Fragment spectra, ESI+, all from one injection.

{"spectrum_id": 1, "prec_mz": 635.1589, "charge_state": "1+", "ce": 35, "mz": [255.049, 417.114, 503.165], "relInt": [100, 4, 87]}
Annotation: Tentative formulas, best first: C23H32N4O15P+ (88% of fragment height). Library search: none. Observed at 53.3 min.

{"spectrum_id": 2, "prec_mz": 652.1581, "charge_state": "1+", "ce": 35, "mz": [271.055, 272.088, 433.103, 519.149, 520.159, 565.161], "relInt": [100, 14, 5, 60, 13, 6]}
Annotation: Tentative formulas, best first: C32H31NO12P+ (97% of fragment height). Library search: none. Observed at 53.3 min.

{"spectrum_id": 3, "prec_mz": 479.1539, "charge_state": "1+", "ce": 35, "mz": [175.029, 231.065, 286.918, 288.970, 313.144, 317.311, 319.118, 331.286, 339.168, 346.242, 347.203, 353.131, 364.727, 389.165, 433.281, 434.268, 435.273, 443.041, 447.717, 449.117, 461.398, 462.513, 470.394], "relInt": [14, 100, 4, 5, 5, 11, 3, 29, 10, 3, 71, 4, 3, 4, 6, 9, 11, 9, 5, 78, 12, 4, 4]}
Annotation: Tentative composition C23H27O11+. Some main peaks are unassigned, so the spectrum may be mixed. Observed at 53.4 min.

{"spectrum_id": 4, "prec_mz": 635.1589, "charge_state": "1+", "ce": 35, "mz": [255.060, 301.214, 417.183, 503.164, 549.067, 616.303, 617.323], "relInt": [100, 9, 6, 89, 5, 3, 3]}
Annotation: Tentative formulas, best first: C23H32N4O15P+ (77% of fragment height). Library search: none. Observed at 53.4 min.

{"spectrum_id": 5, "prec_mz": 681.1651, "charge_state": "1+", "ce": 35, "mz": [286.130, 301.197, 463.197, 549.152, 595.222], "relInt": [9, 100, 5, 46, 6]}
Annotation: No confident formula. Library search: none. Observed at 53.4 min.

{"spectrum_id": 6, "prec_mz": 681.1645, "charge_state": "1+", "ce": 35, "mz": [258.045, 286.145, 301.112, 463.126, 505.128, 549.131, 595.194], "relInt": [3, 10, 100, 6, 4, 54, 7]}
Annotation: Tentative formulas, best first: C41H27F2N2O4S+ (87% of fragment height). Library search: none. Observed at 53.5 min.

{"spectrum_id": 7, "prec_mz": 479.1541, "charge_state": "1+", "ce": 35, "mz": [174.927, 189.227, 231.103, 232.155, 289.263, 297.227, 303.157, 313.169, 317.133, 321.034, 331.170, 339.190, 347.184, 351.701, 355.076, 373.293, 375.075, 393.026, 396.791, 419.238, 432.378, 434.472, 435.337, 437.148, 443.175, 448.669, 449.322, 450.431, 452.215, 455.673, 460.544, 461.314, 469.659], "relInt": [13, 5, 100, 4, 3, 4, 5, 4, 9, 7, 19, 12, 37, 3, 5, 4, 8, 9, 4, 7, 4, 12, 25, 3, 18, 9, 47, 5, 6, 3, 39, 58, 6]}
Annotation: Tentative composition C23H27O11+. Some main peaks are unassigned, so the spectrum may be mixed. Observed at 53.5 min.

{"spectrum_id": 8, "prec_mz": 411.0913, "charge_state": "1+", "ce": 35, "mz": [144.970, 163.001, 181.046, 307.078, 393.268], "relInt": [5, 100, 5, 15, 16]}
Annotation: Tentative formulas, best first: C17H16N4NaO7+ (69% of fragment height). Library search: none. Observed at 53.5 min.

{"spectrum_id": 9, "prec_mz": 681.1647, "charge_state": "1+", "ce": 35, "mz": [286.058, 301.071, 463.213, 505.110, 549.225, 595.114], "relInt": [9, 100, 6, 3, 51, 7], "ann": ["", "C16H13O6+", "", "", "", ""]}
Annotation: Tentative composition C30H33O18+. Confidence 0.59. Observed at 53.6 min.
Ranked candidates for C30H32O18 [M+H]+: 0.21 Chrysoeriol 7-O-(6''-malonyl-apiosyl-glucoside), COc1cc(-c2cc(=O)c3c(O)cc(OC4OC(COC(=O)CC(=O)O)C(O)C(O)C4OC4OCC(O)(CO)C4O)cc3o2)ccc1O; 0.79 not listed

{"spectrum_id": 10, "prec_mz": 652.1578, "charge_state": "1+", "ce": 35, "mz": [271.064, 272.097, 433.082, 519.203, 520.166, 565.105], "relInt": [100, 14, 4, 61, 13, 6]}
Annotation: Tentative formulas, best first: C20H35N3O19P+ (93% of fragment height). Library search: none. Observed at 53.7 min.

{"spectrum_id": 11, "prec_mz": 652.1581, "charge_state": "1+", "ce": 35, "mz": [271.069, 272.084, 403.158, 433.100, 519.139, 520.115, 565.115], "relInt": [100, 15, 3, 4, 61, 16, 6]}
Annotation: Precursor loses C5H8O4 to 520.115. Tentative formulas, best first: C20H35N3O19P+ (91% of fragment height). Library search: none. Observed at 53.9 min.

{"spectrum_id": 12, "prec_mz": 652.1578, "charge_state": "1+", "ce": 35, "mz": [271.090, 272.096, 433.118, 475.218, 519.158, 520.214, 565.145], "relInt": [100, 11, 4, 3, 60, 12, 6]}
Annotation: The ion is C29H31O17+. The selected precursor is its M+1 isotope peak. Observed at 54.1 min.

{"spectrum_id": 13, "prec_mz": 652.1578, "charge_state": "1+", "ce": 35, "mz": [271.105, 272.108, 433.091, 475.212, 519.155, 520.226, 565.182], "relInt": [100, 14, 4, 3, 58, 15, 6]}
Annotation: The ion is C29H31O17+. The selected precursor is its M+1 isotope peak. Observed at 54.1 min.

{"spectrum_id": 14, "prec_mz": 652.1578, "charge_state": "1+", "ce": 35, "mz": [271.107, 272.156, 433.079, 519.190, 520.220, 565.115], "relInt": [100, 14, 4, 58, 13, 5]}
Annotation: The ion is C29H31O17+. The selected precursor is its M+1 isotope peak. Observed at 54.2 min.

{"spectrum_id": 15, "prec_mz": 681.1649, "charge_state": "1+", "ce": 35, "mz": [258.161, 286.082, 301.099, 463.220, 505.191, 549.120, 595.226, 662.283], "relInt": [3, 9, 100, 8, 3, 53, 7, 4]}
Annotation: Tentative formulas, best first: C24H34N4O17P+ (81% of fragment height). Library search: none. Observed at 54.2 min.

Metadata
Listed for the study as a whole: Petroselinum crispum, blank sample
Acquired on: LTQ-FT (Thermo Fisher Scientific)
Sample metadata: organism: Petroselinum crispum; treatment: cultivation shelf grown, 34S labeled; cultivar: Paramount; tissue: shoot
Dataset: LC-MS analysis of parsley
